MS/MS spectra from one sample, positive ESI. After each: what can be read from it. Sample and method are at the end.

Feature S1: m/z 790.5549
92.9803 : 8.1%, 105.0991 : 6.6%, 109.1037 : 7.2%, 114.0976 : 7.0%, 133.0884 : 7.1%, 140.0709 : 6.0% <C7H10NO2+>, 148.1258 : 6.5%, 149.1392 : 5.6%, 156.0232 : 5.8%, 162.1201 : 7.9%, 162.9107 : 6.1%, 169.1007 : 6.9% <C13H13+>, 184.0738 : 100.0% <C5H15NO4P+>, 185.0779 : 6.1%, 192.0723 : 5.5%, 230.1516 : 6.3%, 250.1640 : 6.3% <C11H24NO5+>, 265.2981 : 6.1%, 298.8551 : 6.9%, 321.2737 : 6.8%, 337.2681 : 6.4%, 339.0423 : 5.6%, 350.2708 : 6.4% <C21H36NO3+>, 350.3719 : 6.3%, 352.2908 : 8.2%, 367.2773 : 5.6%, 396.2892 : 6.1%, 426.1739 : 5.9%, 443.1603 : 6.0%, 457.0131 : 7.8%, 460.8958 : 5.6%, 521.8640 : 6.7%, 605.5496 : 19.9% <C39H73O4+>, 606.5590 : 16.7% <C35H77NO4P+>, 615.4942 : 5.6% <C39H67O5+>, 788.5107 : 7.0%
Interpretation: Ion formula probably C42H81NO10P+. Class: Glycerophospholipids. Estimated probability 0.52. tR 527 s.

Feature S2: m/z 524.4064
98.9826 : 12.2%, 109.0834 : 6.5%, 109.0968 : 6.1%, 112.1145 : 6.3%, 121.0369 : 5.9%, 141.0654 : 5.9%, 145.1030 : 6.7%, 150.1040 : 6.1%, 155.0104 : 16.4% <C3H8O5P+>, 163.9907 : 6.9%, 166.0104 : 7.1%, 173.0175 : 6.1%, 184.0707 : 13.1%, 189.0264 : 5.9%, 196.1515 : 7.1%, 219.2054 : 6.8%, 221.8977 : 7.1%, 261.9511 : 5.9%, 276.8600 : 6.0%, 295.0289 : 6.0%, 313.1030 : 5.9%, 340.2914 : 5.9%, 341.3079 : 9.2%, 342.3073 : 8.4%, 350.3762 : 100.0% <C24H48N+>, 351.3801 : 19.9%, 352.0630 : 5.9%, 352.3851 : 10.1%, 363.2919 : 7.5%, 368.3862 : 27.4% <C24H50NO+>, 369.3867 : 16.8%, 448.3531 : 11.3% <C24H51NO4P+>, 481.3781 : 7.4%, 504.3904 : 8.9%, 521.4415 : 5.8%, 522.3920 : 20.2%
Interpretation: Ion C27H59NO6P+, likely [M+H]+ of C27H58NO6P; structure open. Class: Glycerophospholipids. Estimated probability 0.77. tR 533 s.
Possible structures for C27H58NO6P [M+H]+ (probability): Edelfosine, CCCCCCCCCCCCCCCCCCOCC(COP(=O)([O-])OCC[N+](C)(C)C)OC 47%; PC(O-1:0/O-18:0), CCCCCCCCCCCCCCCCCCOC(COC)COP(=O)([O-])OCC[N+](C)(C)C 4%; not listed 49%

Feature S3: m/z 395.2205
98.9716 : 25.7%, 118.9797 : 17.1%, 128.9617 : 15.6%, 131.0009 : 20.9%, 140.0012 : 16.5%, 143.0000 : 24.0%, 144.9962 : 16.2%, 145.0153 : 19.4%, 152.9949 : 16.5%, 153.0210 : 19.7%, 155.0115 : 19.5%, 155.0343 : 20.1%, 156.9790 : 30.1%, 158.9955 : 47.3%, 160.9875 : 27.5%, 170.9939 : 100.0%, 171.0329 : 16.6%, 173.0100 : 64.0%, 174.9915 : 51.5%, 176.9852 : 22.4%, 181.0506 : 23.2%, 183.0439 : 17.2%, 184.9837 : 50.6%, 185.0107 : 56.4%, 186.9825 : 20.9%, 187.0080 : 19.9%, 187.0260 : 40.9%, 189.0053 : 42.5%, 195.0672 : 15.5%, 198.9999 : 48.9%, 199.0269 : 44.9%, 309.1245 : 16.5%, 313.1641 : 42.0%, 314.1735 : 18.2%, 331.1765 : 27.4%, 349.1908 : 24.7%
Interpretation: Likely metal adduct ion. A better scan would help confirm this. Estimated probability 0.62. tR 548 s.

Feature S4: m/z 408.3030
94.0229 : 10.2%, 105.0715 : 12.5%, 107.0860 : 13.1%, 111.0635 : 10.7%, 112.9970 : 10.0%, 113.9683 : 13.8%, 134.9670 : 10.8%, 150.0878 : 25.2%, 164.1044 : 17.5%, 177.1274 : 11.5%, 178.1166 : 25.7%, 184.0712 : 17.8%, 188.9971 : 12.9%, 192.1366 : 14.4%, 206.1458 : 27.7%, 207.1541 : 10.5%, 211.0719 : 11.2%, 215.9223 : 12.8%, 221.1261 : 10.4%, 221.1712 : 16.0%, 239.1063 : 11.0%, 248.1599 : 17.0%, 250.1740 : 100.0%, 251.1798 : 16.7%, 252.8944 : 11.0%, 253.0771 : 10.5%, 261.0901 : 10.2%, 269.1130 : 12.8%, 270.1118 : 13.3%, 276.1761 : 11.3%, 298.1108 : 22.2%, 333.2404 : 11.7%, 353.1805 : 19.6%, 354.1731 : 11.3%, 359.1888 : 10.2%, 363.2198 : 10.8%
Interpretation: Fragments with one fitting formula: 107.0860 C8H11+. No formula scored well. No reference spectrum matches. tR 551 s.

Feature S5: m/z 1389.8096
126.0548 : 4.1% <C6H8NO2+>, 138.0550 : 15.5% <C7H8NO2+>, 144.0663 : 2.1%, 168.0647 : 16.6% <C8H10NO3+>, 169.0666 : 2.5%, 184.0732 : 2.2%, 186.0748 : 17.2% <C8H12NO4+>, 204.0861 : 100.0% <C8H14NO5+>, 205.0896 : 10.0%, 252.2687 : 3.0%, 264.2693 : 5.8% <C18H34N+>, 282.2737 : 3.8%, 350.1451 : 13.5% <C14H24NO9+>, 351.1462 : 2.6%, 352.1547 : 1.9%, 366.1392 : 29.8% <C14H24NO10+>, 367.1394 : 5.0% <C18H23O8+>, 368.1373 : 2.5%, 506.4933 : 2.6%, 507.4979 : 1.9%, 512.1965 : 42.1% <C20H34NO14+>, 512.2692 : 1.9%, 513.1999 : 13.7%, 514.2002 : 3.5%, 518.4922 : 10.1% <C34H64NO2+>, 519.4964 : 5.7%, 520.5051 : 2.8%, 528.1936 : 3.3%, 536.5012 : 29.4%, 537.5057 : 10.4%, 538.5154 : 2.8%, 698.5527 : 5.7%, 699.5615 : 4.9%, 860.6078 : 9.6%, 861.6120 : 4.3%, 862.6539 : 2.3%
Interpretation: [M+H]+ of C66H120N2O28; a weak lead is Fuc-GA1 t18:0/16:1, CCCCCCC=CCCCCCCCC(=O)NC(COC1OC(CO)C(OC2OC(CO)C(OC3OC(CO)C(O)C(OC4OC(CO)C(O)C(O)C4OC4OC(C)C(O)C(O)C4O)C3NC(C)=O)C(O)C2O)C(O)C1O)C(O)C(O)CCCCCCCCCCCCCC or something close to it. Class: Sphingolipids. Estimated probability 0.52. tR 558 s.
Possible structures for C66H120N2O28 [M+H]+ (probability): Fuc-GA1 t18:0/16:1, CCCCCCC=CCCCCCCCC(=O)NC(COC1OC(CO)C(OC2OC(CO)C(OC3OC(CO)C(O)C(OC4OC(CO)C(O)C(O)C4OC4OC(C)C(O)C(O)C4O)C3NC(C)=O)C(O)C2O)C(O)C1O)C(O)C(O)CCCCCCCCCCCCCC 13%; not listed 87%

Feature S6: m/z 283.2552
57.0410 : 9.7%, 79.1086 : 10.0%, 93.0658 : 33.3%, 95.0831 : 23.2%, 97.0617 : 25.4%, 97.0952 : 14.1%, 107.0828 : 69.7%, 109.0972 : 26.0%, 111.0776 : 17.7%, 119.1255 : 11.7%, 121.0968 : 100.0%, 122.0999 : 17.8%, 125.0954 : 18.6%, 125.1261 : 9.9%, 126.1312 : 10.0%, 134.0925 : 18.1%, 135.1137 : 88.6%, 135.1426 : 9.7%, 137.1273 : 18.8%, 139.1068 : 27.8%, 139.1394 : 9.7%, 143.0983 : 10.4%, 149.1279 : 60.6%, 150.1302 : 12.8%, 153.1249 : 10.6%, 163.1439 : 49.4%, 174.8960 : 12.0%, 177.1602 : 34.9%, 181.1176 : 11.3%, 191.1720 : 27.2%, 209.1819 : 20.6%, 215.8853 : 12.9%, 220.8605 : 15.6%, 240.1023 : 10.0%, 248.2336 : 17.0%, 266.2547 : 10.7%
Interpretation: No formula scored well. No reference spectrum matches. tR 563 s.

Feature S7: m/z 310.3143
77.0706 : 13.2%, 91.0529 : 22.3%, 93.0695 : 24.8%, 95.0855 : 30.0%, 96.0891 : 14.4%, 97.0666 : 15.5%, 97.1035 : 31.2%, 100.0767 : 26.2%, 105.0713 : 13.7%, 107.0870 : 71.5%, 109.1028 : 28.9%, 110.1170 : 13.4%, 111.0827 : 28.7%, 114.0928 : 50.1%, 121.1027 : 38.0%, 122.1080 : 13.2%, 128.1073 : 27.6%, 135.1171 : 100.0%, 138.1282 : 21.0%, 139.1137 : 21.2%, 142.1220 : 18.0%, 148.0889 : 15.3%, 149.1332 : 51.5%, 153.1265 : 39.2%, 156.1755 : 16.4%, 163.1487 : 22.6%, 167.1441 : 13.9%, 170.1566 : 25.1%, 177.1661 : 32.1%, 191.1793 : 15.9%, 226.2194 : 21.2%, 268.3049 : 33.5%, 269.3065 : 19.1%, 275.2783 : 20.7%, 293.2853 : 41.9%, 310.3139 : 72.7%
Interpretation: Neutral losses: H2O + NH3 to 275.2783, C2H2O to 268.3049. Fragments with one fitting formula: 100.0767 C5H10NO+, 95.0855 C7H11+, 93.0695 C7H9+, 77.0706 C2H9N2O+. No formula scored well. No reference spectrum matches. tR 568 s.

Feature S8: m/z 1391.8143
94.8736 : 2.2%, 126.0513 : 4.3%, 131.0342 : 2.4%, 138.0542 : 16.5% <C7H8NO2+>, 144.0649 : 5.9% <C6H10NO3+>, 168.0656 : 24.8% <C8H10NO3+>, 169.0660 : 4.7%, 185.0702 : 2.2%, 186.0754 : 13.2% <C8H12NO4+>, 204.0852 : 100.0% <C8H14NO5+>, 205.0874 : 11.8%, 206.0923 : 3.3%, 214.2563 : 2.4%, 284.2908 : 3.8%, 334.2193 : 2.4%, 350.1414 : 15.2% <C24H18N2O+•>, 351.1481 : 5.8% <C24H19N2O+>, 366.1372 : 48.3% <C14H24NO10+>, 366.2398 : 2.2%, 367.1447 : 4.2% <C24H19N2O2+>, 499.8662 : 2.6%, 512.1952 : 56.2% <C20H34NO14+>, 513.1940 : 13.4%, 514.1974 : 6.3%, 518.3369 : 2.3%, 528.1848 : 3.7%, 538.5154 : 19.3%, 539.5183 : 8.0%, 540.5304 : 2.5%, 556.5263 : 33.9%, 557.5306 : 19.3%, 558.5314 : 5.3%, 678.0054 : 2.1%, 718.5805 : 2.6%, 800.7165 : 2.3%, 836.3136 : 3.3%
Interpretation: [M+H]+ of C66H122N2O28; a weak lead is Fuc-GA1 t18:0/16:0, CCCCCCCCCCCCCCCC(=O)NC(COC1OC(CO)C(OC2OC(CO)C(OC3OC(CO)C(O)C(OC4OC(CO)C(O)C(O)C4OC4OC(C)C(O)C(O)C4O)C3NC(C)=O)C(O)C2O)C(O)C1O)C(O)C(O)CCCCCCCCCCCCCC or something close to it. Class: Sphingolipids. Estimated probability 0.52. tR 575 s.
Possible structures for C66H122N2O28 [M+H]+ (probability): Fuc-GA1 t18:0/16:0, CCCCCCCCCCCCCCCC(=O)NC(COC1OC(CO)C(OC2OC(CO)C(OC3OC(CO)C(O)C(OC4OC(CO)C(O)C(O)C4OC4OC(C)C(O)C(O)C4O)C3NC(C)=O)C(O)C2O)C(O)C1O)C(O)C(O)CCCCCCCCCCCCCC 17%; not listed 83%

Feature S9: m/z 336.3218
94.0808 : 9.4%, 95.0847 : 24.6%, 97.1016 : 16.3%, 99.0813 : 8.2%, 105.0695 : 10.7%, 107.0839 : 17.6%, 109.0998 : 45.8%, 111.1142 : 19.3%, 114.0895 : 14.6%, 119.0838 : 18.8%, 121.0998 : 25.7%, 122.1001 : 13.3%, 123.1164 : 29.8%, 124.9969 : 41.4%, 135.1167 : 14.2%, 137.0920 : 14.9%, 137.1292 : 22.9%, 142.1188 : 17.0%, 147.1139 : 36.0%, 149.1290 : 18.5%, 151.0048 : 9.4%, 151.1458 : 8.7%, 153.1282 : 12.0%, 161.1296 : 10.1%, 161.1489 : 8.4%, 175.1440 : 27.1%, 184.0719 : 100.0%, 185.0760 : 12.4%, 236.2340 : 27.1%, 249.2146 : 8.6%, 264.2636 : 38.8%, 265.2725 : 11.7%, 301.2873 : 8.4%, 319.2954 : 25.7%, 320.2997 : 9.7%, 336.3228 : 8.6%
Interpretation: Neutral losses: NH3 to 319.2954. Fragments with one fitting formula: 135.1167 C10H15+, 123.1164 C9H15+, 105.0695 C8H9+, 99.0813 C6H11O+, 97.1016 C7H13+. No formula scored well. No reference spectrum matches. tR 587 s.

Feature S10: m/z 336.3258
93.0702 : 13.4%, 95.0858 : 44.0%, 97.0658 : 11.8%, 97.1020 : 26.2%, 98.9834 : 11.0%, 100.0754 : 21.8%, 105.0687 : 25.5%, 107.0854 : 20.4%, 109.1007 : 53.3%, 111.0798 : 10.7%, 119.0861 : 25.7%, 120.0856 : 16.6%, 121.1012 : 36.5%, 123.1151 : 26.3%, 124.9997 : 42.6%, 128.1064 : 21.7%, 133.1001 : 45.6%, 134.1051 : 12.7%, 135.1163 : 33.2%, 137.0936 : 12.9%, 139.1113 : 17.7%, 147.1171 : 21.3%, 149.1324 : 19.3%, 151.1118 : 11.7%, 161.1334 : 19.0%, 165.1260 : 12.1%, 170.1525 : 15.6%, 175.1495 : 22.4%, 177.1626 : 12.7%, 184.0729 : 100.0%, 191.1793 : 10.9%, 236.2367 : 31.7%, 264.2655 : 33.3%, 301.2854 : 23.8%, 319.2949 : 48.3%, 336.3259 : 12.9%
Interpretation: Fragments with one fitting formula: 149.1324 C11H17+, 135.1163 C10H15+, 121.1012 C9H13+, 119.0861 C9H11+, 109.1007 C8H13+, 107.0854 C8H11+, 97.1020 C7H13+, 95.0858 C7H11+, 93.0702 C7H9+. No formula scored well. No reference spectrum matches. tR 588 s.

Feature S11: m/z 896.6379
119.0846 : 9.3% <C9H11+>, 135.1210 : 9.0%, 137.0588 : 9.9% <C8H9O2+>, 146.9782 : 9.0%, 163.0649 : 9.7%, 184.0738 : 34.2% <C5H15NO4P+>, 253.8970 : 8.9%, 259.3164 : 10.6%, 264.2700 : 14.2% <C18H34N+>, 265.2580 : 14.8%, 272.2626 : 9.5%, 282.2794 : 49.4% <C18H36NO+>, 283.0462 : 9.0%, 283.2846 : 23.2%, 299.2746 : 9.5% <C22H35+>, 300.2917 : 29.5%, 314.2798 : 12.3%, 346.2988 : 10.0%, 375.2134 : 10.9% <C15H36O8P+>, 390.1761 : 8.9%, 397.1965 : 9.5%, 405.9028 : 10.2%, 457.1204 : 9.6%, 478.9390 : 10.6%, 526.2659 : 8.9%, 536.5048 : 17.8% <C34H66NO3+>, 537.5050 : 9.7% <C38H65O+>, 553.5983 : 9.2%, 554.5175 : 100.0%, 555.5212 : 38.3%, 572.5290 : 64.6%, 573.5361 : 39.4%, 574.5316 : 23.1%, 615.5028 : 9.3%, 633.5152 : 10.2%, 700.9553 : 10.5%
Interpretation: Ion formula probably C50H91NO10P+. Class: Glycerophospholipids. Estimated probability 0.75. tR 595 s.

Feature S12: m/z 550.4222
98.9819 : 3.8%, 107.0501 : 2.6%, 124.0160 : 2.8%, 139.1126 : 3.2%, 142.0269 : 4.3% <C2H9NO4P+>, 151.0186 : 2.4%, 155.0093 : 13.3% <C3H8O5P+>, 173.0157 : 2.7%, 198.0480 : 4.3%, 204.0523 : 2.5%, 205.0531 : 3.1%, 237.8318 : 2.6%, 252.2605 : 2.6%, 260.2326 : 2.8%, 264.2704 : 5.9%, 304.0143 : 3.1%, 325.2870 : 2.9%, 350.9300 : 2.6%, 361.3204 : 3.1%, 366.8162 : 2.5%, 378.3482 : 2.6%, 378.4087 : 100.0% <C26H52N+>, 378.4655 : 7.0%, 379.4118 : 30.1%, 380.4154 : 12.6%, 396.4202 : 41.9% <C26H54NO+>, 397.4218 : 12.8%, 398.4188 : 3.3%, 417.1366 : 2.7%, 431.3431 : 2.7%, 476.3893 : 10.0%, 477.3847 : 4.2%, 524.6964 : 2.7%, 532.4117 : 8.1% <C29H59NO5P+>, 533.4107 : 3.7%, 550.4200 : 26.0% <precursor>
Interpretation: Ion C29H61NO6P+, likely [M+H]+ of C29H60NO6P; structure open. Class: Glycerophospholipids. Estimated probability 0.88. tR 596 s.

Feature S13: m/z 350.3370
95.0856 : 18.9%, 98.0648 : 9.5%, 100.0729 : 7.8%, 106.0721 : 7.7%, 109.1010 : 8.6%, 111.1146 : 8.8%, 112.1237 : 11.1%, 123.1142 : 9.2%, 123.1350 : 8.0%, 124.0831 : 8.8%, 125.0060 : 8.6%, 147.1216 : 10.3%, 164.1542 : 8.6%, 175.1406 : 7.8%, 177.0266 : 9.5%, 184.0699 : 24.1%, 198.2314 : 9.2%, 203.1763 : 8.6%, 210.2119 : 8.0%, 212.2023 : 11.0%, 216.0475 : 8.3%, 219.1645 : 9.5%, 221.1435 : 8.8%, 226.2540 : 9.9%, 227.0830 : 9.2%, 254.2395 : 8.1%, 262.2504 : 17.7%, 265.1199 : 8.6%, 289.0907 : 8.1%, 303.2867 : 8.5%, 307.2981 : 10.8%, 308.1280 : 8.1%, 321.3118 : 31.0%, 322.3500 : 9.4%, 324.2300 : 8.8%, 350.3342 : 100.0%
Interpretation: Fragments with one fitting formula: 109.1010 C8H13+, 95.0856 C7H11+. No formula scored well. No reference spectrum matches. tR 600 s.

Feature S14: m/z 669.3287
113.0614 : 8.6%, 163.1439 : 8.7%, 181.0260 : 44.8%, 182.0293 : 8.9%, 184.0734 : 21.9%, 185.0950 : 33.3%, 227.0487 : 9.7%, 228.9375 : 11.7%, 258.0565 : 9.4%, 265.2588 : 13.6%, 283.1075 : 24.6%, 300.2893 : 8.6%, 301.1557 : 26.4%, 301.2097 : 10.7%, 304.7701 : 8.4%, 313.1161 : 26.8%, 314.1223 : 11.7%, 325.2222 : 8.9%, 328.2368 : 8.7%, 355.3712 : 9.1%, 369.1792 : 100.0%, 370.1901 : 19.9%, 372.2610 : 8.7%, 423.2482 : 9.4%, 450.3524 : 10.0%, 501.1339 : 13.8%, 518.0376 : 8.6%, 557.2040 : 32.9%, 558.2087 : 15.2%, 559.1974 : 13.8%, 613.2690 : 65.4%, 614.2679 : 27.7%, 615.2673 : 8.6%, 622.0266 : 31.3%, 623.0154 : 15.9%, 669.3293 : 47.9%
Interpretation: Neutral losses: C4H8 to 613.2690. Candidate ion formulas, none certain: C41H46N2NaO5+ (71% of fragment height). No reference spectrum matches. tR 602 s.

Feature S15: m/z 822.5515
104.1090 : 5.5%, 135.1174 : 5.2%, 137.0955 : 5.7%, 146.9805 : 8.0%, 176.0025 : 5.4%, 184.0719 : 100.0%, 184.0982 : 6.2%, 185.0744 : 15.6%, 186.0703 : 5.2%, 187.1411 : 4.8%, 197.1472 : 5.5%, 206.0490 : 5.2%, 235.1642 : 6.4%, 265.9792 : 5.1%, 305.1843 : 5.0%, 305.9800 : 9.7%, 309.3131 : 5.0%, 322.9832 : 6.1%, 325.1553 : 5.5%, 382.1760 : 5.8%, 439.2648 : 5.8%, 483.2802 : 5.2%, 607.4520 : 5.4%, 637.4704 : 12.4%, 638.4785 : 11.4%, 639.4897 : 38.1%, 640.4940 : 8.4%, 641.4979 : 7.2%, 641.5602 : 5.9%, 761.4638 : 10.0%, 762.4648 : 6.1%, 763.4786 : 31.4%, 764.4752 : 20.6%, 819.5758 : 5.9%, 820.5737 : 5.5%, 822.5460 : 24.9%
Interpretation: Neutral losses: C3H9N to 763.4786. Fragments with one fitting formula: 135.1174 C10H15+. No formula scored well. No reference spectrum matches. tR 615 s.

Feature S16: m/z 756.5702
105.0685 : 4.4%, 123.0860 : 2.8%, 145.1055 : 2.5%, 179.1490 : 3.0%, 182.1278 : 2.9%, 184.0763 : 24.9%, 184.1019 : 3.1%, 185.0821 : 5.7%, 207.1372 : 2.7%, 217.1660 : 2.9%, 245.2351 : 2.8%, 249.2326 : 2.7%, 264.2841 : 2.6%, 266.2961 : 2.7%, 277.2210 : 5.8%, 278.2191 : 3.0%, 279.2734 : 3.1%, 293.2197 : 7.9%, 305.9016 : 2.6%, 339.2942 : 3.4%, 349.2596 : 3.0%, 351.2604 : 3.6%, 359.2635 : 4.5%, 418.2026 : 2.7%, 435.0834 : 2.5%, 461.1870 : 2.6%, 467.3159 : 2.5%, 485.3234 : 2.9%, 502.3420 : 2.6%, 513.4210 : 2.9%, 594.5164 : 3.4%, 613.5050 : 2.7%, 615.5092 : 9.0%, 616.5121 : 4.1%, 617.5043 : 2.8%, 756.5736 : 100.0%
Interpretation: Neutral losses: C6H10O5 to 594.5164. No formula scored well. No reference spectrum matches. tR 631 s.

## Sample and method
Organism or sample type: Homo sapiens
MS platform: maXis
This injection: method: organic extract, maXis; material: gastrointestinal mucosal biopsy or stool
Project: Human dataset
MassIVE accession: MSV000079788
